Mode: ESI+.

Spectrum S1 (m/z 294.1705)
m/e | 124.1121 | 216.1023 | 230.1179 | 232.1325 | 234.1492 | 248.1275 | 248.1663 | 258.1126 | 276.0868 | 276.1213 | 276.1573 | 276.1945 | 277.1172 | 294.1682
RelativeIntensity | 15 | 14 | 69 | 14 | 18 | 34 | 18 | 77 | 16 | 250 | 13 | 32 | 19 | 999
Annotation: Fragments with one fitting formula: 124.1121 C8H14N+. Retention time: 0.7 min.

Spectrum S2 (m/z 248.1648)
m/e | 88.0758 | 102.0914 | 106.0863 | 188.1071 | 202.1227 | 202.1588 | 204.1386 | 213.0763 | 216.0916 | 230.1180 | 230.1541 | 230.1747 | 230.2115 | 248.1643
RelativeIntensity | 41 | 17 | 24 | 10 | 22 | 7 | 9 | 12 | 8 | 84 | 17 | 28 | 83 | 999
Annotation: Tentative composition C15H22NO2+. Retention time: 0.7 min.

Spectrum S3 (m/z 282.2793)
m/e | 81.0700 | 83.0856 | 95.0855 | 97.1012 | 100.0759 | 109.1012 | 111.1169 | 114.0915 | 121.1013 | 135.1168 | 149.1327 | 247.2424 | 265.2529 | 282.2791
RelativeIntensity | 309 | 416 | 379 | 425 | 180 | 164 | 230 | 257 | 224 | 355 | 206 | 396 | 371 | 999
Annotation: Tentatively the lipid FA 18:1 amide (C18H35NO, [M+H]+). (p = 0.62). Retention time: 0.9 min.
Peak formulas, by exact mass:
- 282.2791 C18H36NO+ (precursor)
- 265.2529 C18H33O+
- 247.2424 C18H31+
- 149.1327 C11H17+
- 135.1168 C10H15+
- 121.1013 C9H13+
- 114.0915 C6H12NO+
- 111.1169 C8H15+
- 109.1012 C8H13+
- 100.0759 C5H10NO+
- 97.1012 C7H13+
- 95.0855 C7H11+
- 83.0856 C6H11+
- 81.0700 C6H9+

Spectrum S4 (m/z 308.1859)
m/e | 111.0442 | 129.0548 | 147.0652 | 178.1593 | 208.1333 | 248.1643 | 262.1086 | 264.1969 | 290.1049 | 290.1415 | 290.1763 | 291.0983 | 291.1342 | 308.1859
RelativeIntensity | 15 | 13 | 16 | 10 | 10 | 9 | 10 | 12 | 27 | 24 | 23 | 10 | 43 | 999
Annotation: Composition C17H26NO4+; not identified further. This scan alone may not settle the call. Retention time: 0.7 min.

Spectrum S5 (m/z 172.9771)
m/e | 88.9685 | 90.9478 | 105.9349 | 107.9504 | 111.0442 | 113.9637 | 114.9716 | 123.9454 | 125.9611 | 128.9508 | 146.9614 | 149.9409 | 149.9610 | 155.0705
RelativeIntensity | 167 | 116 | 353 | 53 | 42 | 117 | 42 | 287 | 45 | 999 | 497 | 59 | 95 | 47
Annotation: Likely inorganic or metal-containing ion. (p = 0.80). Retention time: 0.9 min.

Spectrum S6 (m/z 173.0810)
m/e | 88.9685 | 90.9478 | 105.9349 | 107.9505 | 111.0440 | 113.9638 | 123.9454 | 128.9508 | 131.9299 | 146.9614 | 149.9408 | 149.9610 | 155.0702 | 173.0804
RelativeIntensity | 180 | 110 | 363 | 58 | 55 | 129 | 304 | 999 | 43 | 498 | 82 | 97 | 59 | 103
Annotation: Tentative composition C8H13O4+. This spectrum alone may not be enough to confirm it. Much of the strong signal is not assigned to this ion. Retention time: 0.8 min.

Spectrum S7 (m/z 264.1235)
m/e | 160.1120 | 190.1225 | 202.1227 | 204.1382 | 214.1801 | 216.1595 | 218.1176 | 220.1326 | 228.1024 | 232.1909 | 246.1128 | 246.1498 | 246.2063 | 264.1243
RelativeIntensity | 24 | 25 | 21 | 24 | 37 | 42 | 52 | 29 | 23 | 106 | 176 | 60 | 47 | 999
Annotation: Composition C14H18NO4+; not identified further. This scan alone may not settle the call. (p = 0.92). Retention time: 0.7 min.
Peak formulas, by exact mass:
- 264.1243 C14H18NO4+ (precursor)
- 246.1128 C14H16NO3+
- 228.1024 C14H14NO2+
- 220.1326 C13H18NO2+
- 218.1176 C13H16NO2+
- 202.1227 C13H16NO+
- 190.1225 C12H16NO+
- 160.1120 C11H14N+

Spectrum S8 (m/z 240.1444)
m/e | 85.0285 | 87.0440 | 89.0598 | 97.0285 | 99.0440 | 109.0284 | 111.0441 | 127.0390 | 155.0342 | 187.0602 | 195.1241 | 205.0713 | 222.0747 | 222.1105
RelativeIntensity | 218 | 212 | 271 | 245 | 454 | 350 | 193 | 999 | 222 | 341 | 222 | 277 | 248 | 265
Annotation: Tentative composition C9H22NO6+. This spectrum alone may not be enough to confirm it. (p = 0.80). Retention time: 0.9 min.
Peak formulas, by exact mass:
- 127.0390 C6H7O3+
- 111.0441 C6H7O2+
- 109.0284 C6H5O2+
- 99.0440 C5H7O2+
- 97.0285 C5H5O2+
- 89.0598 C4H9O2+
- 87.0440 C4H7O2+
- 85.0285 C4H5O2+

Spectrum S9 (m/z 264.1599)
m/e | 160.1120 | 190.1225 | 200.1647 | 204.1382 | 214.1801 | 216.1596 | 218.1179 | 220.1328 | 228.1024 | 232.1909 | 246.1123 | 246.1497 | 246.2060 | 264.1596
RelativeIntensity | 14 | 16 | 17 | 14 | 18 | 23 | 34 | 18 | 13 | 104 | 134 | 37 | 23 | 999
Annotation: Composition C15H22NO3+; not identified further. Retention time: 0.7 min.

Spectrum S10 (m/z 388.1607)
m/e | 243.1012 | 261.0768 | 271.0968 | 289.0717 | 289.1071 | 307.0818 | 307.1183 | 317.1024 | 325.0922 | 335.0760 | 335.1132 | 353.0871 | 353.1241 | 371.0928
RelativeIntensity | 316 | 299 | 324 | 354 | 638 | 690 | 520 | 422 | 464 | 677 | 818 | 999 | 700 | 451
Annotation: C17H26NO9+; most likely C17H22O9 as [M+NH4]+. No structure assigned. (p = 0.97). Retention time: 0.8 min.
Peak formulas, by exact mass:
- 353.1241 C17H21O8+
- 335.1132 C17H19O7+
- 325.0922 C15H17O8+
- 317.1024 C17H17O6+
- 307.1183 C16H19O6+
- 307.0818 C15H15O7+
- 289.1071 C16H17O5+
- 289.0717 C15H13O6+
- 271.0968 C16H15O4+
- 261.0768 C14H13O5+
- 243.1012 C15H15O3+

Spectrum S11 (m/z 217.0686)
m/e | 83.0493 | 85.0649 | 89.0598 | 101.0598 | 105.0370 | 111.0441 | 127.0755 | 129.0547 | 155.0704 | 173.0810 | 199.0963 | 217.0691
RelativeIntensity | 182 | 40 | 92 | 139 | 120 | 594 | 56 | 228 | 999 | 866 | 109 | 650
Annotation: Composition C7H14NaO6+; not identified further. This scan alone may not settle the call. Retention time: 0.8 min.

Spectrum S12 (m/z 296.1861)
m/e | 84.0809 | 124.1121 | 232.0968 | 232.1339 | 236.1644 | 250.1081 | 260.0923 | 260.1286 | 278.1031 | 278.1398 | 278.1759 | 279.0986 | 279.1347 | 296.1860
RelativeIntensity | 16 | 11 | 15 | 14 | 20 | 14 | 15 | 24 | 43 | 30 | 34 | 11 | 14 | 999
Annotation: Tentative composition C16H26NO4+. Retention time: 0.7 min.

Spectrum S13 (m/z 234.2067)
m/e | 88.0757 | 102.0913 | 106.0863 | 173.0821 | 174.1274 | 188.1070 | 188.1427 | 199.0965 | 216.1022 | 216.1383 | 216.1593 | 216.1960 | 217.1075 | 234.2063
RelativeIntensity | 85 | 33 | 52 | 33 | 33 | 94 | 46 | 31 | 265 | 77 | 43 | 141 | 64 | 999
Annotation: Composition C12H28NO3+; not identified further. This scan alone may not settle the call. Retention time: 0.7 min.

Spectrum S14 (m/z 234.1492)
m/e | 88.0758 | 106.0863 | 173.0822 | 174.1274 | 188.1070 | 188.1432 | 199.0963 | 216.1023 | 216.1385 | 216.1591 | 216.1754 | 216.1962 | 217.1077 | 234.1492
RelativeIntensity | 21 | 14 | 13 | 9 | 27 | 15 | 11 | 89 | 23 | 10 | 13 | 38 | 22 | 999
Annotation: Composition C14H20NO2+; not identified further. Retention time: 0.7 min.

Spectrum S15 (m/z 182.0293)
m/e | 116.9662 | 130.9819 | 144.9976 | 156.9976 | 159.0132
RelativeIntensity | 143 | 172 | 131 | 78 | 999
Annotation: Likely inorganic or metal-containing ion. This scan alone may not settle the call. (p = 0.78). Retention time: 0.8 min.

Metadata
Source given for the study: environmental samples
Acquired on: Q Exactive
Preparation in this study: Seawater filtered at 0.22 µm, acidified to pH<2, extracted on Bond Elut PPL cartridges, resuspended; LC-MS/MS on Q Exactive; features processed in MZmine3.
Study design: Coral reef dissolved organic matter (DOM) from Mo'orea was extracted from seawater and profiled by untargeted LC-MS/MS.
Setting: coral reef, Mo'orea
Method: Q Exactive LC-MS/MS, PPL extract
Material: seawater DOM (PPL extract)
Study: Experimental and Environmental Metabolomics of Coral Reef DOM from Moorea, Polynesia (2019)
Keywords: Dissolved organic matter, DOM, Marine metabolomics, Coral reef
